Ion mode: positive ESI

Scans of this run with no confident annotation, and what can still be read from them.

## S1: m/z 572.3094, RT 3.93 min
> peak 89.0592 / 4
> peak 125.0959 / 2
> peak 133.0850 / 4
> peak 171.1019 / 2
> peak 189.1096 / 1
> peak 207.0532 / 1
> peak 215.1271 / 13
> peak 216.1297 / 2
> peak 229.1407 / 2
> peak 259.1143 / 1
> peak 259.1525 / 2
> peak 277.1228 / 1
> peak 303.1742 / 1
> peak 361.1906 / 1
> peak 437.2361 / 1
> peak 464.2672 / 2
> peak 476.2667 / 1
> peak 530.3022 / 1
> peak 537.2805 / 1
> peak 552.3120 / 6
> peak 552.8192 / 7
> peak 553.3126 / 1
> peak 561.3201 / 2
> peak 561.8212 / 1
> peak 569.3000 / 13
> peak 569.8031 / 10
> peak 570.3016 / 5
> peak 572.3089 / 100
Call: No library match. Formula: undetermined. By mass alone: 171.1019 C9H15O3+, 125.0959 C8H13O+, 89.0592 C4H9O2+. Often a marker: 89.0592 (polyethylene glycol unit); isomers are possible.

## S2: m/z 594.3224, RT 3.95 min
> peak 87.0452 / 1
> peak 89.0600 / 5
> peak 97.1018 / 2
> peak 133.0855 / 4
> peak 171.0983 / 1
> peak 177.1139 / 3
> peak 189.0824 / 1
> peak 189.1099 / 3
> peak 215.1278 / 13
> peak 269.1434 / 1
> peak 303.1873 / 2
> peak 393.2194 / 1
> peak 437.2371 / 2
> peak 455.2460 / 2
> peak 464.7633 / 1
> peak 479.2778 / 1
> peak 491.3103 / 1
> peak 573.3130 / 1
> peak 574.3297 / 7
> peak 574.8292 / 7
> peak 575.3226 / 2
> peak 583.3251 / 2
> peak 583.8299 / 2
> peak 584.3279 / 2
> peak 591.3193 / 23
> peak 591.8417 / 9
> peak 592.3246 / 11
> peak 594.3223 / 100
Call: Best ion formula, uncertain: C24H49N3NaO12+. Another ion of the same compound would help confirm this.

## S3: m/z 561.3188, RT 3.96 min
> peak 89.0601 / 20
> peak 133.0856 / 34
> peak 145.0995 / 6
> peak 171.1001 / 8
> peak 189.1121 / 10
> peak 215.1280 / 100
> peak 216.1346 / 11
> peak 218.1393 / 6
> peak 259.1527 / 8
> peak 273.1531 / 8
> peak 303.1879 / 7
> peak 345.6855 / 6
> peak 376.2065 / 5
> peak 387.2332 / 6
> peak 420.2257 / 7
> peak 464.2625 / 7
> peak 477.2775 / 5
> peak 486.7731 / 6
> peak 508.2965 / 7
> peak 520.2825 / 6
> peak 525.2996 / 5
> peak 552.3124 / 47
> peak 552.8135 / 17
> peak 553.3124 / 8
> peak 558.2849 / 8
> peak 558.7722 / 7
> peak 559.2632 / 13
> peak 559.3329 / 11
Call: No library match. Formula: undetermined. By mass alone: 89.0601 C4H9O2+. Often a marker: 89.0601 (polyethylene glycol unit); isomers are possible.

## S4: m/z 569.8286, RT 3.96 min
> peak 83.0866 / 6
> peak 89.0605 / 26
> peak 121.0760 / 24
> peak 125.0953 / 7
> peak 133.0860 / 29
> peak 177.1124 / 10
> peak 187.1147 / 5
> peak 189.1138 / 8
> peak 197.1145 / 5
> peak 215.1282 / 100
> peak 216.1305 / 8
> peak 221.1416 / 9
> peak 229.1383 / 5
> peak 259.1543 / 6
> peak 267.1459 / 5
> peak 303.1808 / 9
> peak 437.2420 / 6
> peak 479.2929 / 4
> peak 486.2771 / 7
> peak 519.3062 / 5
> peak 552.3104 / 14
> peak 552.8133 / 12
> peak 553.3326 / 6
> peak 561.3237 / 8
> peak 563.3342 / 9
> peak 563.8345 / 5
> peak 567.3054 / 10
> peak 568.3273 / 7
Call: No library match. Formula: undetermined. By mass alone: 121.0760 C7H9N2+.

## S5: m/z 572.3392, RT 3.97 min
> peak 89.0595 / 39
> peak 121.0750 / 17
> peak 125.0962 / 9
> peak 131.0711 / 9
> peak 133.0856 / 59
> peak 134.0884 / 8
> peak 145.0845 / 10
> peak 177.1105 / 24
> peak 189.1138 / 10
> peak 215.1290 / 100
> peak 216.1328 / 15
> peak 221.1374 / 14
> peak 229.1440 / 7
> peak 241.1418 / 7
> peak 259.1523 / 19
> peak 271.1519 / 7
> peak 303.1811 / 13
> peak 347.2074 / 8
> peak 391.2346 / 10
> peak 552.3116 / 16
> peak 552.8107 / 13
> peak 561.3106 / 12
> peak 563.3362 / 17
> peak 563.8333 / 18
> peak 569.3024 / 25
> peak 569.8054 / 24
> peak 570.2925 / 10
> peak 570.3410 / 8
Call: Best ion formula, uncertain: C24H50N3O12+. This scan alone may not settle the call.

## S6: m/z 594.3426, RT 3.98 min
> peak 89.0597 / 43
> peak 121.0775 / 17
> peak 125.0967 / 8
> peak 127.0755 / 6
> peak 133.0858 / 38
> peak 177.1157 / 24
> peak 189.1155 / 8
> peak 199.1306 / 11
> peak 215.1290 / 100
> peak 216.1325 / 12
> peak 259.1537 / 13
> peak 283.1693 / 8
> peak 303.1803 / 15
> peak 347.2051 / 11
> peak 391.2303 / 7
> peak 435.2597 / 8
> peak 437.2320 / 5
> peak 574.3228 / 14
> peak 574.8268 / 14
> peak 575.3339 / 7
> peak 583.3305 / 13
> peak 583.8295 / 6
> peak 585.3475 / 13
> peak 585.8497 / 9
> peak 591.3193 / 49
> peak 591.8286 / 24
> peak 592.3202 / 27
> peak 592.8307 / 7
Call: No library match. Formula: undetermined. By mass alone: 127.0755 C7H11O2+, 89.0597 C4H9O2+. Often a marker: 89.0597 (polyethylene glycol unit); isomers are possible.

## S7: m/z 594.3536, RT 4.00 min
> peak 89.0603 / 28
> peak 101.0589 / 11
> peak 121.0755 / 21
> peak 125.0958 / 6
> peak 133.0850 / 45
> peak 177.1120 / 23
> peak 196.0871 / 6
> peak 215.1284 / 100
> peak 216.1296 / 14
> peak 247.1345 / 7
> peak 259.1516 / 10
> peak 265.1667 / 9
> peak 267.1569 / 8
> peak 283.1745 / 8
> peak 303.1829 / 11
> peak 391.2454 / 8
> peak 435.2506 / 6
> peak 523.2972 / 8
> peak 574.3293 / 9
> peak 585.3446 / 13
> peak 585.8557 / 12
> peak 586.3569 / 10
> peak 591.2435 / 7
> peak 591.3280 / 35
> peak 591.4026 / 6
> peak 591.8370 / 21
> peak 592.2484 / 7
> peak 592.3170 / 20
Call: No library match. Formula: undetermined. By mass alone: 125.0958 C8H13O+, 121.0755 C7H9N2+.

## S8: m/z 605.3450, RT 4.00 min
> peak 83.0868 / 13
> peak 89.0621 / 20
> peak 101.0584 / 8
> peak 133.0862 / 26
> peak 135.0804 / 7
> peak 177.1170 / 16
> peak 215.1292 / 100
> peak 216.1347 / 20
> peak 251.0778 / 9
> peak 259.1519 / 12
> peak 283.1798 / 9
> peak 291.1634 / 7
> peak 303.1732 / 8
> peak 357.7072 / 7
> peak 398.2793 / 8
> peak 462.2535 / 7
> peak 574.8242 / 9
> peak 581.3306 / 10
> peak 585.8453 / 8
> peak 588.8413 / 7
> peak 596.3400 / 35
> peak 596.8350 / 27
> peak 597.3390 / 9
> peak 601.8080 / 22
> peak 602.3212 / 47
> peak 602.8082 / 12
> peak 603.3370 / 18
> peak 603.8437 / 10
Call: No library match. Formula: undetermined. By mass alone: 135.0804 C9H11O+.
